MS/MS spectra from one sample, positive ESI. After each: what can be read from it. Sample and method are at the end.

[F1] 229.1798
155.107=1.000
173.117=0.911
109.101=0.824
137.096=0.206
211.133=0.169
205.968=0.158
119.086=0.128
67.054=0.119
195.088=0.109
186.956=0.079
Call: Likely formula C13H24O3 ([M+H]+, ion C13H25O3+). Observed at 8.4 min.
Assigned peaks: 173.117 C9H17O3+ (C4H8 lost); 155.107 C9H15O2+ (C4H10O lost); 119.086 C9H11+; 109.101 C8H13+; 67.054 C5H7+

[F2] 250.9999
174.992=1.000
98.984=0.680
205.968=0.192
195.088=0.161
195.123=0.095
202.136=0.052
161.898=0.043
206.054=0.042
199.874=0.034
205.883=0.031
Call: Best ion formula, uncertain: C6H14Cl2O4P+. Observed at 8.6 min.

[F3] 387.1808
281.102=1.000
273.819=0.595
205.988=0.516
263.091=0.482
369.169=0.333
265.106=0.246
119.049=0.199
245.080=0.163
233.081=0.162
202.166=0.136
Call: Likely formula C22H26O6 ([M+H]+, ion C22H27O6+). A better scan would help confirm this. Observed at 17.3 min.
Assigned peaks: 369.169 C22H25O5+ (H2O lost); 281.102 C14H17O6+; 265.106 C14H17O5+; 263.091 C14H15O5+; 233.081 C13H13O4+; 119.049 C8H7O+
Structure candidates for C22H26O6 [M+H]+, most likely first: Cc1ccc(C2OC3COC(c4ccc(C)cc4)OC3C(C(O)CO)O2)cc1: 0.07; Cc1ccc(COC2OC3COC(c4ccc(C)cc4)OC3C(O)C2O)cc1: 0.04; none of these: 0.89

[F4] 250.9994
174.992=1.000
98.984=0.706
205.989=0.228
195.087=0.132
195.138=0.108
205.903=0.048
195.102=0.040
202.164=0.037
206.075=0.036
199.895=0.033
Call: Best ion formula, uncertain: C6H14Cl2O4P+. Observed at 17.4 min.
Structure candidates for C6H13Cl2O4P [M+H]+, most likely first: Bis-(1-chloro-2-propyl) phosphate, CC(CCl)OP(=O)(O)OC(C)CCl: 0.31; none of these: 0.69

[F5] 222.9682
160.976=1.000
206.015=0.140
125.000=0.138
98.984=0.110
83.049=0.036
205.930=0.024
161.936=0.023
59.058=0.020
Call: Best ion formula, uncertain: C4H10Cl2O4P+. May be an in-source fragment. Observed at 21.3 min.

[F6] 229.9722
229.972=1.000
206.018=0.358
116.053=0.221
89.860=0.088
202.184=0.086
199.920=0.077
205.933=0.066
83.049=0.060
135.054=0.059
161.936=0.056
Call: Not annotated. Observed at 22.6 min.

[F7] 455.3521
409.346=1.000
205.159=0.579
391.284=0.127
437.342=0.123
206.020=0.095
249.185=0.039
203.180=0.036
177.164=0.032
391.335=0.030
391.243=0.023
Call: Likely formula C30H46O3 ([M+H]+, ion C30H47O3+). Observed at 23.4 min.
Assigned peaks: 437.342 C30H45O2+ (H2O lost); 409.346 C29H45O+ (CH2O2 lost); 205.159 C14H21O+
Structure candidates for C30H46O3 [M+H]+, most likely first: oleanonic acid, CC1(C)CCC2(C(=O)O)CCC3(C)C(=CCC4C5(C)CCC(=O)C(C)(C)C5CCC43C)C2C1: 0.17; Ursonic acid, CC1CCC2(C(=O)O)CCC3(C)C(=CCC4C5(C)CCC(=O)C(C)(C)C5CCC43C)C2C1C: 0.12; none of these: 0.71

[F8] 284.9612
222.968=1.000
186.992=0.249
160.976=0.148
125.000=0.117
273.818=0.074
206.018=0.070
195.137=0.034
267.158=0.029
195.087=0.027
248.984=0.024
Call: [M+H]+ of C6H12Cl3O4P; best candidate, uncertain: Tris(2-chloroethyl) phosphate, O=P(OCCCl)(OCCCl)OCCCl. Observed at 24.0 min.
Assigned peaks: 222.968 C4H10Cl2O4P+ (C2H3Cl lost)
Structure candidates for C6H12Cl3O4P [M+H]+, most likely first: Tris(2-chloroethyl) phosphate, O=P(OCCCl)(OCCCl)OCCCl: 0.58; none of these: 0.42

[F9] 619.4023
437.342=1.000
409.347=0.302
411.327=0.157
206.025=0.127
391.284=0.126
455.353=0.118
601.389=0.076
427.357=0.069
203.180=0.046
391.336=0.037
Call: [M+H]+ of C39H54O6; a weak lead is 3-O-cis-Coumaroylmaslinic acid, CC1(C)CCC2(C(=O)O)CCC3(C)C(=CCC4C5(C)CC(O)C(OC(=O)C=Cc6ccc(O)cc6)C(C)(C)C5CCC43C)C2C1 or something close to it. Class: Prenol lipids. Observed at 27.5 min.
Assigned peaks: 601.389 C39H53O5+ (H2O lost); 455.353 C30H47O3+; 437.342 C30H45O2+; 427.357 C29H47O2+; 411.327 C28H43O2+; 409.347 C29H45O+; 391.284 C24H39O4+; 203.180 C15H23+
Structure candidates for C39H54O6 [M+H]+, most likely first: CC1CCC2(C(=O)O)CCC3(C)C(=CCC4C5(C)CC(O)C(OC(=O)C=Cc6ccc(O)cc6)C(C)(C)C5CCC43C)C2C1C: 0.16; 3-O-cis-Coumaroylmaslinic acid, CC1(C)CCC2(C(=O)O)CCC3(C)C(=CCC4C5(C)CC(O)C(OC(=O)C=Cc6ccc(O)cc6)C(C)(C)C5CCC43C)C2C1: 0.10; coumaroylhederagenin, CC1(C)CCC2(C(=O)O)CCC3(C)C(=CCC4C5(C)CCC(O)C(C)(COC(=O)C=Cc6ccc(O)cc6)C5CCC43C)C2C1: 0.05; none of these: 0.69

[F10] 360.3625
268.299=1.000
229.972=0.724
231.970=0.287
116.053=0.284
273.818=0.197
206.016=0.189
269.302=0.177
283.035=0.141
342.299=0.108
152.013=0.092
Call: Likely Cetalkonium, CCCCCCCCCCCCCCCC[N+](C)(C)Cc1ccccc1 or a close isomer (C25H46N, [M]+). Much of the strong signal is not assigned to this ion. Observed at 27.8 min.

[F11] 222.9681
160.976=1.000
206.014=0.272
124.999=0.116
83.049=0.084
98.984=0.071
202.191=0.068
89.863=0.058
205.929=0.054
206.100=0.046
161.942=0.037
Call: [M+H]+ of C4H9Cl2O4P; best candidate, uncertain: Bis(2-chloroethyl) phosphate, O=P(O)(OCCCl)OCCCl. Class: Organic phosphoric acids and derivatives. A better scan would help confirm this. Observed at 28.0 min.
Structure candidates for C4H9Cl2O4P [M+H]+, most likely first: Bis(2-chloroethyl) phosphate, O=P(O)(OCCCl)OCCCl: 0.62; none of these: 0.38

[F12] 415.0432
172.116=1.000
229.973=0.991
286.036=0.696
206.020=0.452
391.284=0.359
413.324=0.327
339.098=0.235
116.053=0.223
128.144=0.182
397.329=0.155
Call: Small ions: 128.144 C8H18N+. Observed at 28.5 min.

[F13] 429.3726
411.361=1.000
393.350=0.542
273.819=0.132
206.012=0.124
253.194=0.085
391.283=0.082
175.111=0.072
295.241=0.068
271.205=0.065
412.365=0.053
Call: Likely formula C29H48O2 ([M+H]+, ion C29H49O2+). Observed at 28.9 min.

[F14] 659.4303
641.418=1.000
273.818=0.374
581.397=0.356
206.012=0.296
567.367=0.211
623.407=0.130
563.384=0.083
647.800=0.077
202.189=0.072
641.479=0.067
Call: Best ion formula, uncertain: C42H59O6+. Observed at 32.4 min.

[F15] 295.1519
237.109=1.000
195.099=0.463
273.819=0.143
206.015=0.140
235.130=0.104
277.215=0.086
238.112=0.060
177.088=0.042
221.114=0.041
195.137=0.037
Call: Mass differences fit C2H4O2 to 235.130. Observed at 37.9 min.

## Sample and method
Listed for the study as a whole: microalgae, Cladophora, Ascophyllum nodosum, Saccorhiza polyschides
MS platform: LTQ Orbitrap
Preparation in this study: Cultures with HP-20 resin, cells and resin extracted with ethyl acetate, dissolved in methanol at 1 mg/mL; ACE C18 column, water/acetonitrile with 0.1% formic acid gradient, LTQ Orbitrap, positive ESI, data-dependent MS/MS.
Sample: extract: ethyl acetate; strain: CCAP 927-1; material: microalgal culture extract
Data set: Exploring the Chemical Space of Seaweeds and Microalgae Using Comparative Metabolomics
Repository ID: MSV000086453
